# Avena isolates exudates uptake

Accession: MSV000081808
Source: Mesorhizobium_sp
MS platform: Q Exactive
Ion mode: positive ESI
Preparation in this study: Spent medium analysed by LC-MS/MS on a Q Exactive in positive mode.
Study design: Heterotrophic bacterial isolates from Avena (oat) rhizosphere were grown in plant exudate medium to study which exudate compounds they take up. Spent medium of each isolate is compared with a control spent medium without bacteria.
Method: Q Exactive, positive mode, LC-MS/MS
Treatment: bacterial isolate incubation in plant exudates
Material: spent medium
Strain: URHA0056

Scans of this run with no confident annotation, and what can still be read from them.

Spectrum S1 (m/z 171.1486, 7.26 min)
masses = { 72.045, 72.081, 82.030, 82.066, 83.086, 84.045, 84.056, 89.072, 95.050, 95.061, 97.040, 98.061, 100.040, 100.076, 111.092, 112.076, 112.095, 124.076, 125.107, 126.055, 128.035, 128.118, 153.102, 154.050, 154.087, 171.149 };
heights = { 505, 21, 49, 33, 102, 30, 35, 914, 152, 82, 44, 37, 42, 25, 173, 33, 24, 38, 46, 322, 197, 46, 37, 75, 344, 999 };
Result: By mass alone: 128.118 C6H14N3+, 125.107 C7H13N2+, 111.092 C6H11N2+, 89.072 C3H9N2O+, 83.086 C6H11+, 72.045 C3H6NO+.

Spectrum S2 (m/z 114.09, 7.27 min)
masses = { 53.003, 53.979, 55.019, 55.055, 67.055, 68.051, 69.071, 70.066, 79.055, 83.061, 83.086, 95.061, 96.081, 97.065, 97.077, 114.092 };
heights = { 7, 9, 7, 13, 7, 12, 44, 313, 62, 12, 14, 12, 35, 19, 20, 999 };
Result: By mass alone: 96.081 C6H10N+, 70.066 C4H8N+. Often a marker: 70.066 (proline immonium); isomers are possible.

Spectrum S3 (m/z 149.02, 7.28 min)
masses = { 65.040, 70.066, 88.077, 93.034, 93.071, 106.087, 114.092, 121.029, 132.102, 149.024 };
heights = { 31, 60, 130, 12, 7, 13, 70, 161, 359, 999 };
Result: By mass alone: 65.040 C5H5+.

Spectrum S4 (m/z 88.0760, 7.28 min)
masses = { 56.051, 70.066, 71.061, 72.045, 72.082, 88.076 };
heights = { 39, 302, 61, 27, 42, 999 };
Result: By mass alone: 72.082 C4H10N+, 72.045 C3H6NO+, 70.066 C4H8N+, 56.051 C3H6N+. Often a marker: 70.066 (proline immonium); isomers are possible.

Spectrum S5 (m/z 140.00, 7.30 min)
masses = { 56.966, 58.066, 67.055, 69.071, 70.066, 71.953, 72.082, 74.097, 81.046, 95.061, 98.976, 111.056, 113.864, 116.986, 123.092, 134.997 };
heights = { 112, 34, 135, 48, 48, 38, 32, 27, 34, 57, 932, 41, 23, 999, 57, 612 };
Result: Likely inorganic or metal-containing ion. (p = 0.80)

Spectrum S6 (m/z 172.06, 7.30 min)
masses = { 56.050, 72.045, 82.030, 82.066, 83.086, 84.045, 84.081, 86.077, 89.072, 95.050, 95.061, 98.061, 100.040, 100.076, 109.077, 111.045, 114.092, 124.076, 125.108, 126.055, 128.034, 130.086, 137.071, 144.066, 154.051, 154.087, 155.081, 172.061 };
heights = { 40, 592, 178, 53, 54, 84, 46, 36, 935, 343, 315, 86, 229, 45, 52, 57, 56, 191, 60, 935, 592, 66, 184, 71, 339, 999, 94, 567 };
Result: By mass alone: 144.066 C6H10NO3+, 128.034 C5H6NO3+, 109.077 C6H9N2+, 100.040 C4H6NO2+, 98.061 C5H8NO+, 95.061 C5H7N2+, 95.050 C6H7O+, 84.045 C4H6NO+, 82.066 C5H8N+, 82.030 C4H4NO+, 72.045 C3H6NO+.

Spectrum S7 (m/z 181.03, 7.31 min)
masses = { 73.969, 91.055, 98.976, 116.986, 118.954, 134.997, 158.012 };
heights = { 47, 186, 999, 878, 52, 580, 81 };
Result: Probably not a sample metabolite as such: calcium adduct ion, CaC9H10Na+. (p = 0.95)

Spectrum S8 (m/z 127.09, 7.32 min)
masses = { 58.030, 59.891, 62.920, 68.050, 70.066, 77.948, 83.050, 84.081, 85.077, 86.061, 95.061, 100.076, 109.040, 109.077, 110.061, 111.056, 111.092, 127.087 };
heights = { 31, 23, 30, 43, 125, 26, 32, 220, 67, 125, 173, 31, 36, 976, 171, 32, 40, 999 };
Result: Unassigned.
